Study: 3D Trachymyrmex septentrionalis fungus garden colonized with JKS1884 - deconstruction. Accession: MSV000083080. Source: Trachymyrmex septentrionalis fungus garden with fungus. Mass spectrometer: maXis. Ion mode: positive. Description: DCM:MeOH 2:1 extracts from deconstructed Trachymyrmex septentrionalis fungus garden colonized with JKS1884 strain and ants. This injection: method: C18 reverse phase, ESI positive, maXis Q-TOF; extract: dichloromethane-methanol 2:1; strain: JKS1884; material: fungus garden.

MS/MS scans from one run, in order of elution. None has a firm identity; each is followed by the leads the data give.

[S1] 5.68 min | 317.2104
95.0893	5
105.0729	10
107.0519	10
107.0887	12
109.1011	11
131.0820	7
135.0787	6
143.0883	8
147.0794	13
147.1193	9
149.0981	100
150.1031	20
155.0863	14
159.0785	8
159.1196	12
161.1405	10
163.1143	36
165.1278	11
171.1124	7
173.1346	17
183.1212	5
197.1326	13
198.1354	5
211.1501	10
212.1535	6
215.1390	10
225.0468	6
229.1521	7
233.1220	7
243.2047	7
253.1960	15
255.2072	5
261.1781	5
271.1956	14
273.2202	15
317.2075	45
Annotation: The ion is C20H29O3+. Some main peaks are unassigned, so the spectrum may be mixed.

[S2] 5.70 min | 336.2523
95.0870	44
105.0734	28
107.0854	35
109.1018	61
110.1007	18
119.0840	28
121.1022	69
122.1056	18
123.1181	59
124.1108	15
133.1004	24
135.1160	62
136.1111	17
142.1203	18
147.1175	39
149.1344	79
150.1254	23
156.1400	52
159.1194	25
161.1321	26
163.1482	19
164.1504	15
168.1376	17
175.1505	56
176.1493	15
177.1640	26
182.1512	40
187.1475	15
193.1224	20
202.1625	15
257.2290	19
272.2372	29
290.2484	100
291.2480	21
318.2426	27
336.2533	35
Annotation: Precursor loses H2O to 318.2426, CH2O2 to 290.2484, CH2O2 + H2O to 272.2372. Low-mass fragments fit 163.1482 C12H19+, 161.1321 C12H17+, 147.1175 C11H15+, 121.1022 C9H13+, 109.1018 C8H13+, 107.0854 C8H11+.

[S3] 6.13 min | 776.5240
135.0795	2	C7H9N3+•
141.0949	1
175.1037	1
184.0736	4	C10H11NNaO+
189.1394	1	C12H17N2+
195.0922	2	C13H11N2+
206.1270	13	C9H17N3NaO+
207.1333	1
215.1825	1
277.2110	2
278.1544	1
317.2054	2
325.2271	1
335.2159	7	C14H28N6NaO2+
336.2203	1
384.1785	1
409.2768	2
442.3303	2
461.3099	2
462.2475	2
462.2986	1
463.2844	4	C17H40N6NaO7+
464.2832	3
465.2914	10
466.2946	2
467.3007	2
468.3051	1
469.2878	1
480.2750	1	C16H39N7NaO8+
483.3080	1
489.2994	1	C19H42N6NaO7+
568.7963	1
610.3658	2
741.4261	1
774.5161	8
776.5236	100
Annotation: [M+Na]+ of C38H71N7O8; a weak lead is Hypocrin NPDG C, CCCCCCCC(=O)NC(C)(C)C(=O)NCC(=O)NC(CC(C)C)C(=O)NC(C)(C)C(=O)NCC(=O)NC(C(=O)NC(CO)CC(C)C)C(C)CC or something close to it. This ion alone may not settle the call.

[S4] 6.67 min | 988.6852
107.0868	14
116.0322	16
123.1191	16
134.0458	78
135.1171	22	C10H15+
149.1368	29
155.0860	16	C12H11+
161.1020	16
163.1472	28
173.0965	16	C12H13O+
175.1116	73	C12H15O+
176.1134	19
177.1636	17	C13H21+
187.1103	34
189.1268	17	C13H17O+
191.1051	27
201.1655	15
215.1423	30	C15H19O+
217.1914	15
251.1827	18
269.1847	25
285.1910	17
377.3183	100	C21H46O3P+
378.3211	30
391.3046	29	C21H43O6+
392.3033	14	C20H42NO6+
393.3123	27	C21H46O4P+
394.3284	18
409.3124	40	C28H41O2+
411.3264	30	C28H43O2+
467.3048	26	C29H41NO4+•
497.2890	15
511.3282	21	C28H47O8+
513.3268	15
544.3659	60
545.3748	33	C32H51NO6+•
Annotation: Tentative composition C53H99NO13P+.

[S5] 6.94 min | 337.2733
95.0860	12	C7H11+
97.1033	5
107.0871	7
109.1058	14
119.0903	5
121.0649	100	C8H9O+
121.1040	5
122.0717	6
123.1205	8
128.0768	4
133.0994	12
135.0803	5	C9H11O+
135.1132	4
145.0568	5
148.1177	5
149.1376	11
161.0992	4
163.1186	4
173.1303	8
175.1459	8
177.1321	4
179.1413	5
179.1774	4
191.1442	4	C13H19O+
234.9897	5
249.0848	4
263.2366	6	C18H31O+
319.2846	4
337.2772	8	precursor
Annotation: Tentative composition C21H37O3+.
Structure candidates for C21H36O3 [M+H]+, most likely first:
34% Pregnanetriol, CC(O)C1(O)CCC2C3CCC4CC(O)CCC4(C)C3CCC21C
19% COCOC(C)(C)C(C)C=CC(C)C1CCC2C(=O)CCCC21C
47% not listed

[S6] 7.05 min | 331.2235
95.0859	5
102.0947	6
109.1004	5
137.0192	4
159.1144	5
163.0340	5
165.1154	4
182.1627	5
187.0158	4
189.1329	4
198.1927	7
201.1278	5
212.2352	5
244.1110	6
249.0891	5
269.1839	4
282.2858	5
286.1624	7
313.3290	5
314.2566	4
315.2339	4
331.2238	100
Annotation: The ion is C19H32NaO3+. This ion alone may not settle the call.

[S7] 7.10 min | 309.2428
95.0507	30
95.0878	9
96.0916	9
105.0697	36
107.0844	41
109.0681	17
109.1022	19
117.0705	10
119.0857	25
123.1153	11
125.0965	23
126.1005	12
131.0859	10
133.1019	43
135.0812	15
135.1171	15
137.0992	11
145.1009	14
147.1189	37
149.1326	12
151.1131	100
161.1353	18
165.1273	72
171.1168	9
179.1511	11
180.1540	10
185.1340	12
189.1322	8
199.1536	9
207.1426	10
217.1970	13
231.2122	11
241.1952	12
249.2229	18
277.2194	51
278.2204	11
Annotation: The ion is C19H33O3+.

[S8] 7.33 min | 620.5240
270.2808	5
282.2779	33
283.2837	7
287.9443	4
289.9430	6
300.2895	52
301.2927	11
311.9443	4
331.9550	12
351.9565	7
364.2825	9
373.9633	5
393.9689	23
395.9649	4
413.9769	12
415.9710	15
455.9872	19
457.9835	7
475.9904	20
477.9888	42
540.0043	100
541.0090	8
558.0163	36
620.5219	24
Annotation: Tentative composition C38H70NO5+. Some main peaks are unassigned, so the spectrum may be mixed.

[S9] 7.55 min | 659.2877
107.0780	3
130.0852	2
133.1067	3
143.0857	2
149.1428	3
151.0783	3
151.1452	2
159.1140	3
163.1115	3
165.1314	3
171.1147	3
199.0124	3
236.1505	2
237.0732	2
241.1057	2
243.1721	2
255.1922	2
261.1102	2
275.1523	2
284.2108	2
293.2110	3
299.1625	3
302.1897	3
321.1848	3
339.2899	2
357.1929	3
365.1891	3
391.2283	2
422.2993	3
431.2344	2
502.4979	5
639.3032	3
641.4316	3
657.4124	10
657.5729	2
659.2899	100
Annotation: Low-mass fragments fit 143.0857 C11H11+.

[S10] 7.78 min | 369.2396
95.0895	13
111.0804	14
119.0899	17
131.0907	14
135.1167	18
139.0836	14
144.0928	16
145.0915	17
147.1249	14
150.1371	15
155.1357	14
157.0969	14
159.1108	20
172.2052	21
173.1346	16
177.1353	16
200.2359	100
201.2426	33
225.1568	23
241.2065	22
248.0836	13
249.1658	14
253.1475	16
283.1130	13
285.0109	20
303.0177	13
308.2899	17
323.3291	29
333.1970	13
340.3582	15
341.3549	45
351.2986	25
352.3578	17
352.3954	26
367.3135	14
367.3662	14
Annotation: The ion is C22H34NaO3+. This ion alone may not settle the call.

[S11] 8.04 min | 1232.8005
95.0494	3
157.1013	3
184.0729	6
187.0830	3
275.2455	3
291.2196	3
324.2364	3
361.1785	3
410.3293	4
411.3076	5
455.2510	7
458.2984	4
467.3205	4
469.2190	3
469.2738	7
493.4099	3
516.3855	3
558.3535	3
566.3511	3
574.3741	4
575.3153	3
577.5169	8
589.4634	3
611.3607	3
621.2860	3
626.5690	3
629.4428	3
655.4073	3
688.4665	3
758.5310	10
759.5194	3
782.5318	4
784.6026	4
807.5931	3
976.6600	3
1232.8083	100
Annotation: Low-mass fragments fit 157.1013 C12H13+, 95.0494 C6H7O+.

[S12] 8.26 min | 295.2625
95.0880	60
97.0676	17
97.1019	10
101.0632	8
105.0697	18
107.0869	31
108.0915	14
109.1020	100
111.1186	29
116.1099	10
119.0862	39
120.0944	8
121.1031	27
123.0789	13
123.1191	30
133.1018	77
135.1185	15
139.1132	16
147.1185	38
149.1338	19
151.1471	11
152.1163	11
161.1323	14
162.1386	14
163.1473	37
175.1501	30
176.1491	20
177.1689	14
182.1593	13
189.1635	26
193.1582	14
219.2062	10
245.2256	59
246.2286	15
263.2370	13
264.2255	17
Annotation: The ion is C19H35O2+. This scan alone may not settle the call.

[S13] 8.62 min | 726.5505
109.1033	4
147.1175	5	C11H15+
235.2059	6	C16H27O+
252.2318	45	C16H30NO+
253.2353	8
259.2405	16
276.2676	100	C19H34N+
277.2701	18
294.2797	12	C19H36NO+
318.2770	9
348.2892	16	C22H38NO2+
366.2988	7	C22H40NO3+
482.4710	11	C34H60N+
498.4640	9
510.4622	17
511.4710	9	C32H63O4+
512.4820	4	C35H62NO+
528.4736	13
529.4801	7	C39H61+
530.4900	5
546.4872	9	C35H64NO3+
Annotation: Likely the lipid HexCer 35:3;O3 (C41H75NO9, [M+H]+).

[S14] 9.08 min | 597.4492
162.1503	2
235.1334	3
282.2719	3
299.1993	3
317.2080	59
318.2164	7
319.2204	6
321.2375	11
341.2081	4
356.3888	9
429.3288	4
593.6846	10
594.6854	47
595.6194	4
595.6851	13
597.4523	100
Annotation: Tentative composition C36H62NaO5+.

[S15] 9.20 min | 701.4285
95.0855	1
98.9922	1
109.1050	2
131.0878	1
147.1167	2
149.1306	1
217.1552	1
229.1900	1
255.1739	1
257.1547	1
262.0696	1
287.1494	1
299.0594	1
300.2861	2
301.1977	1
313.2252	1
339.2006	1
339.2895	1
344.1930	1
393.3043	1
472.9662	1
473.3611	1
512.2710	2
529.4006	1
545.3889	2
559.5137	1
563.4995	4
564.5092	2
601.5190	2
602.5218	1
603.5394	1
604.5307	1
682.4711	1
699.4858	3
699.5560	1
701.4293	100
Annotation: Low-mass fragments fit 147.1167 C11H15+, 95.0855 C7H11+.

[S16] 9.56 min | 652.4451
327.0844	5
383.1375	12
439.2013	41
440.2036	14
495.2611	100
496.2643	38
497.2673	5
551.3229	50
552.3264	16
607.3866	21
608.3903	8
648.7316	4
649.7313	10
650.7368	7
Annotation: Ranked ion formulas (unconfirmed): C33H66NO9S+ 0.32. Precursor loses C2H7N to 607.3866.

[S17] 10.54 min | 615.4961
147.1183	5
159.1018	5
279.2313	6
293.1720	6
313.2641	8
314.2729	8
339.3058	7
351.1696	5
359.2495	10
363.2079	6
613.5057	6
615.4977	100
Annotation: Tentative composition C39H67O5+. This scan alone may not settle the call.

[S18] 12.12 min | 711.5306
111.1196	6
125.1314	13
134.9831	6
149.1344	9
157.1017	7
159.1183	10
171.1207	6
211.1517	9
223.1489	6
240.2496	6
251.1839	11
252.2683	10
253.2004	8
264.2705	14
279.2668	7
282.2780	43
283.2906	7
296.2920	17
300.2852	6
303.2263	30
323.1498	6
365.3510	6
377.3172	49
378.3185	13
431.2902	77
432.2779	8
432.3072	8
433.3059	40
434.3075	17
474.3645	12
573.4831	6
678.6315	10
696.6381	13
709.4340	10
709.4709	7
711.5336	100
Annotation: Low-mass fragments fit 157.1017 C12H13+.
